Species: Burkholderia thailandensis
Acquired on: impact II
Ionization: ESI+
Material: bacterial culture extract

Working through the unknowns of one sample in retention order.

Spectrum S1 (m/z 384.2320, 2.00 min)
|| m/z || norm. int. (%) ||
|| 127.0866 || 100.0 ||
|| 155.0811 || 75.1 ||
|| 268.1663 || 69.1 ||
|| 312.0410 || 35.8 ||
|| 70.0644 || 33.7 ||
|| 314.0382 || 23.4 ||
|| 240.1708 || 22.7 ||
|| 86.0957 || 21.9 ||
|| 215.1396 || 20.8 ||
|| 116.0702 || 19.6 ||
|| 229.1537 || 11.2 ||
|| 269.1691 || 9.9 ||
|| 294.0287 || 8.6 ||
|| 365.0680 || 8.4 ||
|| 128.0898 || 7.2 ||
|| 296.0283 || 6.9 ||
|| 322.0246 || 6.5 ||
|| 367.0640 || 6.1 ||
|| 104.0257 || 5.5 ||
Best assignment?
By mass alone: 155.0811 C7H11N2O2+, 127.0866 C6H11N2O+, 116.0702 C5H10NO2+, 86.0957 C5H12N+, 70.0644 C4H8N+.

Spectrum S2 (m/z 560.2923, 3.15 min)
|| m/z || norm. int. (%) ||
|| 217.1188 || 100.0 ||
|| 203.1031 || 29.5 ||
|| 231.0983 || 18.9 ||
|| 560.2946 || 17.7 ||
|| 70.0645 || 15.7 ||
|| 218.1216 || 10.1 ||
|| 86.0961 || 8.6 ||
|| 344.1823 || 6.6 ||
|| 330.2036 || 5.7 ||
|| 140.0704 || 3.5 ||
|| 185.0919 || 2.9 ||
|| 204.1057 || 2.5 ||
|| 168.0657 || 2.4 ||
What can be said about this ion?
Ion formula C24H42N5O10+; adduct and structure open. This scan alone may not settle the call.

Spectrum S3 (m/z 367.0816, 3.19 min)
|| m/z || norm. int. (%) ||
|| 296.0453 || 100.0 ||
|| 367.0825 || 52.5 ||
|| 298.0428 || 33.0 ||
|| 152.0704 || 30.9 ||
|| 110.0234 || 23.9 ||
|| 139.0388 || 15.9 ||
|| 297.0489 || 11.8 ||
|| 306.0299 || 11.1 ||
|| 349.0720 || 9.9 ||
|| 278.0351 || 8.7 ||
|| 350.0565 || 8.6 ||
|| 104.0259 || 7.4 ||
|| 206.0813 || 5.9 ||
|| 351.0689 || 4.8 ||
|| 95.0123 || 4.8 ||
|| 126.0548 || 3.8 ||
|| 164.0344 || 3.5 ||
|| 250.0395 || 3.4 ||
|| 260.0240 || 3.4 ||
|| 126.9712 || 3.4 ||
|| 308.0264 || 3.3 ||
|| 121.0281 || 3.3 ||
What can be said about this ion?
Ion C14H21Cl2N2O5+, likely [M+H]+ of C14H20Cl2N2O5; structure open.

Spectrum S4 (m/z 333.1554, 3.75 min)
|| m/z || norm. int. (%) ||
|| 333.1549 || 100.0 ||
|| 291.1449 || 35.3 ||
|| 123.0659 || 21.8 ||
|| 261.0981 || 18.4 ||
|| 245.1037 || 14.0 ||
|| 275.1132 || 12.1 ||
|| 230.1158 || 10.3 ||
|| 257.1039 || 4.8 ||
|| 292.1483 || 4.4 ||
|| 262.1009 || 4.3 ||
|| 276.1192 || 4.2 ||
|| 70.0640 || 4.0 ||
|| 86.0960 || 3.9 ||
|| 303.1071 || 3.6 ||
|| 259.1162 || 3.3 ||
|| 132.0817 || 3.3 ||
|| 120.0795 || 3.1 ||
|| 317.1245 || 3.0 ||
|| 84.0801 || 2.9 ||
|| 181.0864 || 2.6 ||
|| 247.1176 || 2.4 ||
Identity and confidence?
[M+H]+ of C16H20N4O4; best candidate, uncertain: COc1cc(Cc2cnc(NC(C)=O)nc2N)cc(OC)c1OC. Confidence 0.54.
Peaks: 70.0640 = C4H8N+ | 84.0801 = C5H10N+ | 86.0960 = C5H12N+ | 120.0795 = C8H10N+ | 123.0659 = C5H7N4+ | 230.1158 = C12H14N4O+• | 245.1037 = C14H15NO3+• | 247.1176 = C12H15N4O2+ loss of C4H6O2 | 257.1039 = C15H15NO3+• | 261.0981 = C12H13N4O3+ loss of C4H8O | 275.1132 = C13H15N4O3+ loss of C3H6O | 291.1449 = C14H19N4O3+ loss of C2H2O | 303.1071 = C14H15N4O4+ loss of C2H6 | 333.1549 = C16H21N4O4+ precursor
Structure candidates for C16H20N4O4 [M+H]+, most likely first: COc1cc(Cc2cnc(NC(C)=O)nc2N)cc(OC)c1OC (0.54) | COc1cc(Cc2cnc(N)nc2NC(C)=O)cc(OC)c1OC (in silico) (0.04) | something else (0.42)

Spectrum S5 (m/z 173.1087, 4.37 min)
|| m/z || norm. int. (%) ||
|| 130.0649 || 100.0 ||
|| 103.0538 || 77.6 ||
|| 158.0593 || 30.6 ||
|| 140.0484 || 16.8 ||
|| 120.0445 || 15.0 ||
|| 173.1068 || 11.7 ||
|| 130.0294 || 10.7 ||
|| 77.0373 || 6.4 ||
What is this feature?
By mass alone: 130.0649 C9H8N+, 103.0538 C8H7+.

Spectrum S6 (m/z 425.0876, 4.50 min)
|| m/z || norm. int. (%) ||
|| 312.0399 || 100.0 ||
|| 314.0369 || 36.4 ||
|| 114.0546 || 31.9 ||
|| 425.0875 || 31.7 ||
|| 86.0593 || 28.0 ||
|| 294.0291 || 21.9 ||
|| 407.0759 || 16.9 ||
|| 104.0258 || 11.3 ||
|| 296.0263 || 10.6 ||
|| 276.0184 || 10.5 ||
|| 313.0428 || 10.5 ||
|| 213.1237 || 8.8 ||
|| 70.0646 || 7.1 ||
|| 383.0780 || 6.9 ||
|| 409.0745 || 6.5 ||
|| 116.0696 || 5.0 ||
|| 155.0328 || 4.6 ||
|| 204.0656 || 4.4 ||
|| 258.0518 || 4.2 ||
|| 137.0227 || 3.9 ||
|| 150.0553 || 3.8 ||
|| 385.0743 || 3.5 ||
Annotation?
[M+H]+ of C16H22Cl2N2O7; best candidate, uncertain: CC(=O)NC(C)C(=O)NC1C2C(=C(O)CC(O)C2O)C(=O)OC1(C)C(Cl)Cl. Confidence 0.57.
Peaks: 70.0646 = C4H8N+ | 86.0593 = C4H8NO+ | 104.0258 = C4H7ClN+ | 114.0546 = C5H8NO2+ | 116.0696 = C5H10NO2+ | 155.0328 = C7H7O4+ | 204.0656 = C11H10NO3+ | 258.0518 = C11H13ClNO4+ | 276.0184 = C11H12Cl2NO3+ | 294.0291 = C11H14Cl2NO4+ | 312.0399 = C11H16Cl2NO5+ | 407.0759 = C16H21Cl2N2O6+ loss of H2O | 425.0875 = C16H23Cl2N2O7+ precursor
Structure candidates for C16H22Cl2N2O7 [M+H]+, most likely first: CC(=O)NC(C)C(=O)NC1C2C(=C(O)CC(O)C2O)C(=O)OC1(C)C(Cl)Cl (0.57) | something else (0.43)

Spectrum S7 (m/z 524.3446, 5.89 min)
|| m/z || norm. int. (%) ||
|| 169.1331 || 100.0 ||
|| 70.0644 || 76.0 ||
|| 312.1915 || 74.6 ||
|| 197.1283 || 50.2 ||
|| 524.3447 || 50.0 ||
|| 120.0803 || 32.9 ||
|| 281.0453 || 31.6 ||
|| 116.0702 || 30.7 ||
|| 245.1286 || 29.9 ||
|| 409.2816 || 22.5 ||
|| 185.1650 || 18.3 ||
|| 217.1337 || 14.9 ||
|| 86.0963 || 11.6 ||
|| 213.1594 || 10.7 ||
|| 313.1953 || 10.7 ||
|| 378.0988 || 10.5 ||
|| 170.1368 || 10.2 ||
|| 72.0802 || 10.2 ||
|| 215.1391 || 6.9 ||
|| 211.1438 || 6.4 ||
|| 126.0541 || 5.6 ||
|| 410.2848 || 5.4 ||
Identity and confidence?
Tentatively CC(C)CC(NC(=O)C(N)C(C)C)C(=O)N1CCCC1C(=O)NC(C(=O)N1CCCC1C(=O)O)C(C)C or a related isomer (C26H45N5O6, [M+H]+). Confidence 0.52.
Peaks: 70.0644 = C4H8N+ | 72.0802 = C4H10N+ | 86.0963 = C5H12N+ | 116.0702 = C5H10NO2+ | 120.0803 = C8H10N+ | 126.0541 = C6H8NO2+ | 169.1331 = C9H17N2O+ | 185.1650 = C10H21N2O+ | 197.1283 = C10H17N2O2+ | 211.1438 = C11H19N2O2+ | 213.1594 = C11H21N2O2+ | 215.1391 = C10H19N2O3+ | 217.1337 = C13H17N2O+ | 245.1286 = C14H17N2O2+ | 312.1915 = C15H26N3O4+ | 524.3447 = C26H46N5O6+ precursor
Structure candidates for C26H45N5O6 [M+H]+, most likely first: CC(C)CC(NC(=O)C(N)C(C)C)C(=O)N1CCCC1C(=O)NC(C(=O)N1CCCC1C(=O)O)C(C)C (0.14) | something else (0.86)

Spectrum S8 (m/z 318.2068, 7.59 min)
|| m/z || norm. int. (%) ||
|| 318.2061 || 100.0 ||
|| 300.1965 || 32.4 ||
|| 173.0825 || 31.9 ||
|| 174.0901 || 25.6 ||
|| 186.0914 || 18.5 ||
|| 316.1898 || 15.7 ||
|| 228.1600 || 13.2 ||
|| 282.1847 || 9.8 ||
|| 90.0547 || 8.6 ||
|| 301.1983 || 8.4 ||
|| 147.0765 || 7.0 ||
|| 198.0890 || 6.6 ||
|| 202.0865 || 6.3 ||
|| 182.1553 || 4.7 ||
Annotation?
Ion formula C19H28NO3+; adduct and structure open. Confidence 0.95.
Peaks: 90.0547 = C3H8NO2+ | 173.0825 = C11H11NO+• | 174.0901 = C11H12NO+ | 186.0914 = C12H12NO+ | 202.0865 = C12H12NO2+ | 282.1847 = C19H24NO+ loss of 2 H2O | 318.2061 = C19H28NO3+ precursor

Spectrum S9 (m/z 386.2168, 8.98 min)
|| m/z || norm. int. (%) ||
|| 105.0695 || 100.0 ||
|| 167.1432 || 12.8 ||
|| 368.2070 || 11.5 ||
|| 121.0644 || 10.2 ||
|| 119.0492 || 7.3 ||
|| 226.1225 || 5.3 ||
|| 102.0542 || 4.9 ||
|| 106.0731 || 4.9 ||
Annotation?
Best ion formula, uncertain: C19H32NO7+. Confidence 0.50.
Peaks: 102.0542 = C4H8NO2+ | 105.0695 = C8H9+ | 119.0492 = C8H7O+ | 121.0644 = C8H9O+ | 167.1432 = C11H19O+

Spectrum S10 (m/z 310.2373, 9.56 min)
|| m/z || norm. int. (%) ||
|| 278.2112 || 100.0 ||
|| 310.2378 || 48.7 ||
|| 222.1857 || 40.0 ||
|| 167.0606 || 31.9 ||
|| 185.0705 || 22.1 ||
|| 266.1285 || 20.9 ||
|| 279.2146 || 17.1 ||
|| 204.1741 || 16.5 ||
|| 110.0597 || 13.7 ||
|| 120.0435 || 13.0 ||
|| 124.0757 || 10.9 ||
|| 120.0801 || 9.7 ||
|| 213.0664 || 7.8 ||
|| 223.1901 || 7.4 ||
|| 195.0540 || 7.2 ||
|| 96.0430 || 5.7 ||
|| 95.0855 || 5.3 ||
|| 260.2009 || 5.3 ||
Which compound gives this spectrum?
Mass differences fit CH4O to 278.2112. By mass alone: 124.0757 C7H10NO+, 120.0801 C8H10N+, 110.0597 C6H8NO+, 95.0855 C7H11+.

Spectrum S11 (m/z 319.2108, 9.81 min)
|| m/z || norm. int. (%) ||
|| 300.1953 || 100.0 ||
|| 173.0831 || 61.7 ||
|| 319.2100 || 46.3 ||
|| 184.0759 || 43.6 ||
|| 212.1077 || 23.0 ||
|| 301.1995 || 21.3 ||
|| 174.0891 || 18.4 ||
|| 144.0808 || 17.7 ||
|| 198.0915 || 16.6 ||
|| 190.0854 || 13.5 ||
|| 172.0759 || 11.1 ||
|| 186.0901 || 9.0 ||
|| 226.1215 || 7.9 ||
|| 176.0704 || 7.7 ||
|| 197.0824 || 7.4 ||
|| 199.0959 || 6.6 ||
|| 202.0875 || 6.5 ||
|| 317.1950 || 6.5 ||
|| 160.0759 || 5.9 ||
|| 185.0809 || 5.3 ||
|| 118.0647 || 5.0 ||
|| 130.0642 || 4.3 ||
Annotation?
By mass alone: 118.0647 C8H8N+.

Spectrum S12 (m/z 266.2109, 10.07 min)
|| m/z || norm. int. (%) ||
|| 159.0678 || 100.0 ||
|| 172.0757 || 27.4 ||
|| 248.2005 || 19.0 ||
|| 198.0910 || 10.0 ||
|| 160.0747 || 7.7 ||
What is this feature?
Mass differences fit H2O to 248.2005.

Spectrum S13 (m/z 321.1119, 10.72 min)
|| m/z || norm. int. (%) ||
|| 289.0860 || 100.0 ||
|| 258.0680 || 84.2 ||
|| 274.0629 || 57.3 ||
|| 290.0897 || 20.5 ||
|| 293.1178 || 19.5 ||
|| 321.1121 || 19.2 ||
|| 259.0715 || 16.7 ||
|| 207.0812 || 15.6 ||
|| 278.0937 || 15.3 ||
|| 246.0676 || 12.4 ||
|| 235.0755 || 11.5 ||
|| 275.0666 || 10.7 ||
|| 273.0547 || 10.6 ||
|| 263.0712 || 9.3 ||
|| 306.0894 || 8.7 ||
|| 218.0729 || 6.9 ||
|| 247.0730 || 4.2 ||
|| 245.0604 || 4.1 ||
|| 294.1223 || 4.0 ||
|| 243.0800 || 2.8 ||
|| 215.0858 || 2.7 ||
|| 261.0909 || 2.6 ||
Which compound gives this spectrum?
Ion C20H17O4+, likely [M+H]+ of C20H16O4; structure open.

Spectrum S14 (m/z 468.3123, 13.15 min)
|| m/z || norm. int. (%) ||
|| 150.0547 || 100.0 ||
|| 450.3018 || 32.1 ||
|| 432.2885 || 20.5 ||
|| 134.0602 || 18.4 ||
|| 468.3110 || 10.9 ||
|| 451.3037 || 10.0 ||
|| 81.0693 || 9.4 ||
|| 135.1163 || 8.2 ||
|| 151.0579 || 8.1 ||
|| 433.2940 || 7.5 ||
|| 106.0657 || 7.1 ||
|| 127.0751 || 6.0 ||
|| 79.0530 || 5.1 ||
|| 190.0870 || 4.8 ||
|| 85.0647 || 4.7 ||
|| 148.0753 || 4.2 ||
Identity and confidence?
Ion C29H42NO4+, likely [M+H]+ of C29H41NO4; structure open. Confidence 0.89.
Peaks: 79.0530 = C6H7+ | 81.0693 = C6H9+ | 85.0647 = C5H9O+ | 106.0657 = C7H8N+ | 127.0751 = C7H11O2+ | 134.0602 = C8H8NO+ | 135.1163 = C10H15+ | 148.0753 = C9H10NO+ | 150.0547 = C8H8NO2+ | 432.2885 = C29H38NO2+ loss of 2 H2O | 468.3110 = C29H42NO4+ precursor
Structure candidates for C29H41NO4 [M+H]+, most likely first: Xanthomonic acid, CC(=CCCC(C)=CCc1cc(C(=O)O)ccc1N)CCC=C(C)CCC=C(C)CCC(=O)O (0.48) | something else (0.52)

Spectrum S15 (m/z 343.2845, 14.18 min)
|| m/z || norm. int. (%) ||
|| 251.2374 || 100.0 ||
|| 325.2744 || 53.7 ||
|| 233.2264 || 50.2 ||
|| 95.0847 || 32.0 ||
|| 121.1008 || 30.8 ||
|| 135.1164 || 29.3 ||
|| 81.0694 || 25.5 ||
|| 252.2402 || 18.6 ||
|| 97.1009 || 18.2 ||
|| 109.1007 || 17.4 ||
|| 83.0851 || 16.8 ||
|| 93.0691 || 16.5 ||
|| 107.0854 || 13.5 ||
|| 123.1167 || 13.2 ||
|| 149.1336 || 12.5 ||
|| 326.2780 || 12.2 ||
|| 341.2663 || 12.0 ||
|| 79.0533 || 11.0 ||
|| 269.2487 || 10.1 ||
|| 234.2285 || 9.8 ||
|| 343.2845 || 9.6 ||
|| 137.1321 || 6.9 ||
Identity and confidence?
Ion formula C20H39O4+; adduct and structure open. Confidence 1.00.
Peaks: 79.0533 = C6H7+ | 81.0694 = C6H9+ | 83.0851 = C6H11+ | 93.0691 = C7H9+ | 95.0847 = C7H11+ | 97.1009 = C7H13+ | 107.0854 = C8H11+ | 109.1007 = C8H13+ | 121.1008 = C9H13+ | 123.1167 = C9H15+ | 135.1164 = C10H15+ | 137.1321 = C10H17+ | 233.2264 = C17H29+ | 343.2845 = C20H39O4+ precursor

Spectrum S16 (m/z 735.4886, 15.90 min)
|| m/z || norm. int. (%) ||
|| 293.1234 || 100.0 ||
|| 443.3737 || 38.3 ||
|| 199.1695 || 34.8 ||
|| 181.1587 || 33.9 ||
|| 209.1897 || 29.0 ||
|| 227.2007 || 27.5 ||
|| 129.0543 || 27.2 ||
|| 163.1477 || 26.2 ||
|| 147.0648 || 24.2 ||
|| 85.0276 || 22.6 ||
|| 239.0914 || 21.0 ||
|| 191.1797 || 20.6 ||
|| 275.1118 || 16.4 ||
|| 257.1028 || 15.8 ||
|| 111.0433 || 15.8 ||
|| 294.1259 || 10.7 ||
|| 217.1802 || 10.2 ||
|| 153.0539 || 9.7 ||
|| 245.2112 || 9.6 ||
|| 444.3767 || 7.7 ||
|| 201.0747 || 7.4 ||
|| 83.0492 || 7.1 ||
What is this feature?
Ion C38H71O13+, likely [M+H]+ of C38H70O13; structure open. Confidence 1.00.
Peaks: 83.0492 = C5H7O+ | 85.0276 = C4H5O2+ | 111.0433 = C6H7O2+ | 129.0543 = C6H9O3+ | 147.0648 = C6H11O4+ | 153.0539 = C8H9O3+ | 163.1477 = C12H19+ | 181.1587 = C12H21O+ | 191.1797 = C14H23+ | 199.1695 = C12H23O2+ | 201.0747 = C9H13O5+ | 209.1897 = C14H25O+ | 227.2007 = C14H27O2+ | 239.0914 = C12H15O5+ | 245.2112 = C14H29O3+ | 275.1118 = C12H19O7+
Structure candidates for C38H70O13 [M+H]+, most likely first: CCCCCCCCCCCC(CC(=O)OC(CCCCCCCCC)CC(=O)O)OC1OC(C)C(O)C(O)C1OC1OC(C)C(O)C(O)C1O (in silico) (0.12) | CCCCCCCCCCCC(CC(=O)O)OC(=O)CC(CCCCCCCCC)OC1OC(C)C(O)C(O)C1OC1OC(C)C(O)C(O)C1O (in silico) (0.06) | something else (0.82)

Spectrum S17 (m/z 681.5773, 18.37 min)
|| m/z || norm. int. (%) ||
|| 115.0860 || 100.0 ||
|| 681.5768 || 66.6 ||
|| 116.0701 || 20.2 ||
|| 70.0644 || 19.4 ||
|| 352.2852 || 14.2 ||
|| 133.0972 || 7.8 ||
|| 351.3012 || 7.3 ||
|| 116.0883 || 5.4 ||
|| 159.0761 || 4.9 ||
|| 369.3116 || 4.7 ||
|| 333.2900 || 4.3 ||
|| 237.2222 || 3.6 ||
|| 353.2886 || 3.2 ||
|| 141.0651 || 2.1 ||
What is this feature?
Tentatively CCCCCCCCCCCCCC(CC(=O)NC(CCCN)C(=O)O)OC(=O)CC(O)CCCCCCCC1CC1CCCCCC or a related isomer (C40H76N2O6, [M+H]+). Class: Carboxylic acids and derivatives. Confidence 0.53.
Peaks: 70.0644 = C4H8N+ | 115.0860 = C5H11N2O+ | 116.0701 = C5H10NO2+ | 133.0972 = C5H13N2O2+ | 159.0761 = C6H11N2O3+ | 333.2900 = C21H37N2O+ | 352.2852 = C24H36N2+• | 681.5768 = C40H77N2O6+ precursor
Structure candidates for C40H76N2O6 [M+H]+, most likely first: CCCCCCCCCCCCCC(CC(=O)NC(CCCN)C(=O)O)OC(=O)C(O)CCCCCCCCC1CC1CCCCCC (0.30) | CCCCCCCCCCCCCC(CC(=O)NC(CCCN)C(=O)O)OC(=O)CC(O)CCCCCCCC1CC1CCCCCC (0.30) | something else (0.40)

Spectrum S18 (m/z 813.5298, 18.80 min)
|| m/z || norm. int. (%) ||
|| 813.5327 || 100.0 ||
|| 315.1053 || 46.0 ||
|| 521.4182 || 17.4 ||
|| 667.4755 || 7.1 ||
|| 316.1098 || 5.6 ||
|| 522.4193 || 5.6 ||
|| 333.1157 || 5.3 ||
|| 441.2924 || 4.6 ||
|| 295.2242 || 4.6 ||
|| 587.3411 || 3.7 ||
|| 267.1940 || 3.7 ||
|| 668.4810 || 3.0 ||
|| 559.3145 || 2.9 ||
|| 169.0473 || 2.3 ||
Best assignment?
Ion C42H78NaO13+, likely [M+Na]+ of C42H78O13; structure open.
